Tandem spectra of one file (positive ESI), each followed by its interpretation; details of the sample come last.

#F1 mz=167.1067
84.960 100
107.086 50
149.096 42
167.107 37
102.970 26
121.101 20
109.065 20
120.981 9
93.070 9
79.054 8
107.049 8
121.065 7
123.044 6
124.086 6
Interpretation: Precursor loses H2O to 149.096, CH2O2 to 121.101, C2H4O2 to 107.086. Assigned ions: 149.096 C10H13O+, 107.086 C8H11+. Composition C10H15O2+; not identified further. RT 2.7 min.

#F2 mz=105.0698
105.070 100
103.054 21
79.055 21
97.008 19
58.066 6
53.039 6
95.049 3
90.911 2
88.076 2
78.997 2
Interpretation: Assigned ions: 79.055 C6H7+, 53.039 C4H5+. Composition C8H9+; not identified further. RT 2.3 min.

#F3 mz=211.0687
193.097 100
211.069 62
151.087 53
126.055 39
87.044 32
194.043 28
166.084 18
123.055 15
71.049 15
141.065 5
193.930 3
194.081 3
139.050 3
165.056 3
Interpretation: Precursor loses NH3 to 194.043. Composition C7H12N2NaO4+; not identified further. This scan alone may not settle the call. RT 0.4 min.

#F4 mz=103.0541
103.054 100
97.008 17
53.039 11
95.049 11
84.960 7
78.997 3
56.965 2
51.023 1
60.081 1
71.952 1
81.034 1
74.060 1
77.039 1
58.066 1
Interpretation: Composition C8H7+; not identified further. This scan alone may not settle the call. RT 0.5 min.

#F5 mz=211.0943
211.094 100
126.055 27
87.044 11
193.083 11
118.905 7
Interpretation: Precursor loses H2O to 193.083. Best ion formula, uncertain: C9H16NaO4+. This ion alone may not settle the call. RT 0.5 min.

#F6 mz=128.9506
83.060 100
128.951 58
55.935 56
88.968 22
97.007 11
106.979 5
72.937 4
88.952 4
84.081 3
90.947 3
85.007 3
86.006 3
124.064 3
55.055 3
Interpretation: Probably not a sample metabolite as such: iron adduct ion, FeC2H3NO2+. RT 2.8 min.

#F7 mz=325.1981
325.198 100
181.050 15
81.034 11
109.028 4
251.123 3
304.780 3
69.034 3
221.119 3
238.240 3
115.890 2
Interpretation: Small ions: 109.028 C6H5O2+, 81.034 C5H5O+, 69.034 C4H5O+. Formula: undetermined. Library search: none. RT 3.0 min.

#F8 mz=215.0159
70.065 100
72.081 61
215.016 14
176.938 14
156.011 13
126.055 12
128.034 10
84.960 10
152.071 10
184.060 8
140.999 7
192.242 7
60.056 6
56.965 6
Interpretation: Formula: undetermined. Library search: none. RT 0.4 min.

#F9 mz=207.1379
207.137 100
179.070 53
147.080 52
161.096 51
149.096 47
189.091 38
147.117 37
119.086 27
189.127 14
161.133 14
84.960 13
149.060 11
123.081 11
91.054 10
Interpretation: Precursor loses H2O to 189.127, CH2O2 to 161.133, C2H6O to 161.096, C2H4O2 to 147.117. Fragment formulas: 161.096 C11H13O+, 149.096 C10H13O+, 147.080 C10H11O+. C13H19O2+; most likely C13H18O2 as [M+H]+. No structure assigned. RT 2.9 min.

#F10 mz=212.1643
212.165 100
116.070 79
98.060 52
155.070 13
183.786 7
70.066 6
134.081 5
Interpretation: Main product ions: 116.070 C5H10NO2+, 98.060 C5H8NO+, 70.066 C4H8N+. C12H22NO2+; most likely C12H21NO2 as [M+H]+. No structure assigned. RT 2.0 min.
Possible structures for C12H21NO2 [M+H]+ (probability): 4-[2-(cyclohexen-1-yl)ethylamino]butanoic acid, O=C(O)CCCNCCC1=CCCCC1 0.14 | none of these 0.86

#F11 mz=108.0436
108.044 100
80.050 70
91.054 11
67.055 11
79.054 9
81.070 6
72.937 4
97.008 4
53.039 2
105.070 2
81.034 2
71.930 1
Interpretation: Precursor loses CO to 80.050. Small ions: 80.050 C5H6N+. Formula: undetermined. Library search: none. RT 2.4 min.

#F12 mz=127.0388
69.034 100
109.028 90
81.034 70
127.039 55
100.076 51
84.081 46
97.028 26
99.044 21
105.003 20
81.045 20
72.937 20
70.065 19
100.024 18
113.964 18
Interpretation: Precursor loses H2O to 109.028, CO to 99.044, CH2O to 97.028, CH2O2 to 81.034. Small ions: 109.028 C6H5O2+, 99.044 C5H7O2+, 97.028 C5H5O2+, 81.034 C5H5O+, 69.034 C4H5O+. Formula: undetermined. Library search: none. RT 0.3 min.

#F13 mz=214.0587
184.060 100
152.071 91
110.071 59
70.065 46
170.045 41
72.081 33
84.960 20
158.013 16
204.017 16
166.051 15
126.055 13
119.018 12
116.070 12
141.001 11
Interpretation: Best ion formula, uncertain: C6H13KN3O3+. The call may need more than this one scan. RT 0.3 min.

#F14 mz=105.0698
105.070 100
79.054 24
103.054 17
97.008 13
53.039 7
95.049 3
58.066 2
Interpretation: Main product ions: 79.054 C6H7+, 53.039 C4H5+. Composition C8H9+; not identified further. RT 0.7 min.

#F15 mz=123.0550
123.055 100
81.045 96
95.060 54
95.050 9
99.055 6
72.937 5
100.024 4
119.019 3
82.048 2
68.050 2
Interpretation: Precursor loses CO to 95.060, C2H2O to 81.045. Fragment formulas: 95.060 C5H7N2+, 81.045 C4H5N2+. Likely imidazole propionate, O=C(O)CCc1c[nH]cn1 (C6H8N2O2, [M+H-H2O]+). Likely class: Azoles. RT 0.3 min.
Possible structures for C6H8N2O2 [M+H-H2O]+ (probability): imidazole propionate, O=C(O)CCc1c[nH]cn1 0.80 | none of these 0.20

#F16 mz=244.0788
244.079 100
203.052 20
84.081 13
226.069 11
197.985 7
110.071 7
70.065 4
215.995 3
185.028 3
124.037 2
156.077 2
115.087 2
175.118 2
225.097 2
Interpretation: Precursor loses H2O to 226.069. C8H15NNaO6+; most likely C8H15NO6 as [M+Na]+. No structure assigned. Likely class: Organooxygen compounds. This scan alone may not settle the call. RT 0.3 min.
Possible structures for C8H15NO6 [M+Na]+ (probability): N-acetylglucosamine, CC(=O)NC1C(O)OC(CO)C(O)C1O 0.24 | N-Acetyl-D-Mannosamine, CC(=O)NC(C=O)C(O)C(O)C(O)CO 0.10 | none of these 0.66

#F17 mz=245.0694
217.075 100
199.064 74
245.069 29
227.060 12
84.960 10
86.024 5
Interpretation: Likely metal adduct ion. This scan alone may not settle the call. RT 0.8 min.

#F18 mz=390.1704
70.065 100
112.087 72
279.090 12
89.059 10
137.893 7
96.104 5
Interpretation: Small ions: 112.087 C5H10N3+, 89.059 C4H9O2+, 70.065 C4H8N+. Often a marker: 70.065 (proline immonium); isomers are possible. Formula candidates: C17H24N7O2S+, score 0.12. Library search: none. RT 2.5 min.

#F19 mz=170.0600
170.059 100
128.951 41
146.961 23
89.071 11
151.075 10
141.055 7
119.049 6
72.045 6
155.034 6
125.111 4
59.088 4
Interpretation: Composition C11H8NO+; not identified further. RT 0.9 min.

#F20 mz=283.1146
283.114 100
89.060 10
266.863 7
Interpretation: C12H20NaO6+; most likely C12H20O6 as [M+Na]+. No structure assigned. This ion alone may not settle the call. RT 0.5 min.

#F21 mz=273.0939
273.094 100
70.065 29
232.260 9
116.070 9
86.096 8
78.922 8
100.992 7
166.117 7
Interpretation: Small ions: 116.070 C5H10NO2+, 86.096 C5H12N+, 70.065 C4H8N+. Often a marker: 86.096 (leucine or isoleucine immonium), 70.065 (proline immonium); isomers are possible. Formula: undetermined. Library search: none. RT 0.4 min.

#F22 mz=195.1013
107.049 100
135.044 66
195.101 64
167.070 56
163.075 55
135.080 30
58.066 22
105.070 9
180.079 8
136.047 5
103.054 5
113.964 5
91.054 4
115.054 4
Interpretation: Precursor loses C2H4 to 167.070, CH4O to 163.075, C2H4O2 to 135.080. Main product ions: 135.044 C8H7O2+, 107.049 C7H7O+. C11H15O3+; most likely C11H14O3 as [M+H]+. No structure assigned. RT 2.8 min.
Possible structures for C11H14O3 [M+H]+ (probability): 2,6-Dimethoxy-4-(1-propenyl)phenol, CC=Cc1cc(OC)c(O)c(OC)c1 0.46 | COc1cc2c(c(OC)c1O)CCC2 0.07 | 2,4-dimethoxy-6-[(E)-prop-1-enyl]phenol, CC=Cc1cc(OC)cc(OC)c1O 0.03 | none of these 0.44

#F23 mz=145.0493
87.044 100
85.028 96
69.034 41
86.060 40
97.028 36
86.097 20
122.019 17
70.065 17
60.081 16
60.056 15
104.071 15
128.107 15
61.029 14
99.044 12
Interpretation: Precursor loses CH2O2 to 99.044, C2H4O2 to 85.028. Small ions: 97.028 C5H5O2+, 87.044 C4H7O2+, 85.028 C4H5O2+, 69.034 C4H5O+, 61.029 C2H5O2+. Often a marker: 85.028 (the acylcarnitine marker); isomers are possible. Formula: undetermined. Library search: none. RT 0.3 min.

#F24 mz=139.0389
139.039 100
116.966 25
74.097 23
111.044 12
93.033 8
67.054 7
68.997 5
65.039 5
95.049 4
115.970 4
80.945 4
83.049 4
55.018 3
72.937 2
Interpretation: Precursor loses CO to 111.044, CO2 to 95.049, CH2O2 to 93.033, C2H2O3 to 65.039. Assigned ions: 111.044 C6H7O2+, 95.049 C6H7O+, 93.033 C6H5O+, 68.997 C3HO2+, 67.054 C5H7+, 65.039 C5H5+. Composition C7H7O3+; not identified further. RT 1.4 min.

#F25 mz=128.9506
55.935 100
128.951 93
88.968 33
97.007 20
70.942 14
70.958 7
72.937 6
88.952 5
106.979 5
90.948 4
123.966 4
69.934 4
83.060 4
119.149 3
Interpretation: Likely inorganic or metal-containing ion. RT 1.6 min.

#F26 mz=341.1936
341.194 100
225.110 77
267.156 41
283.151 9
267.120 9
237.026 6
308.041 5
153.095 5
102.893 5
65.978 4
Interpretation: C16H30NaO6+; most likely C16H30O6 as [M+Na]+. No structure assigned. RT 3.0 min.

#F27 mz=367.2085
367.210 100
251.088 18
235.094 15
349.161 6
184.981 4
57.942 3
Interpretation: Best ion formula, uncertain: C18H32NaO6+. RT 3.0 min.

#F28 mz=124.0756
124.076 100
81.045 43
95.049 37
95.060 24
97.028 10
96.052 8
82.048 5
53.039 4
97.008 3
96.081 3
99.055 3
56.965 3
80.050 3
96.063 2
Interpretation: Best ion formula, uncertain: C7H10NO+. RT 0.4 min.

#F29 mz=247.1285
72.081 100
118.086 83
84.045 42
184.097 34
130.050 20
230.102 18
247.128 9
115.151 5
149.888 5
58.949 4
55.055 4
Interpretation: Precursor loses NH3 to 230.102, C5H7NO3 to 118.086. Likely gamma-glutamylvaline, CC(C)C(NC(=O)CCC(N)C(=O)O)C(=O)O (C10H18N2O5, [M+H]+). Likely class: Carboxylic acids and derivatives. RT 0.5 min.
Possible structures for C10H18N2O5 [M+H]+ (probability): gamma-glutamylvaline, CC(C)C(NC(=O)CCC(N)C(=O)O)C(=O)O 0.71 | 2-amino-5-[[(1S)-1-carboxybutyl]amino]-5-oxopentanoic acid, CCCC(NC(=O)CCC(N)C(=O)O)C(=O)O 0.04 | none of these 0.25

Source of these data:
Sample origin: Homo sapiens
Mass spectrometer: Q Exactive
Material: stool
Treatment: sleep restriction/sleep loss
Extract: ethanol-water (9:1)
Method: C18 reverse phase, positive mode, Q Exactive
Time: visit 2
Study: ONR Primary - Stool
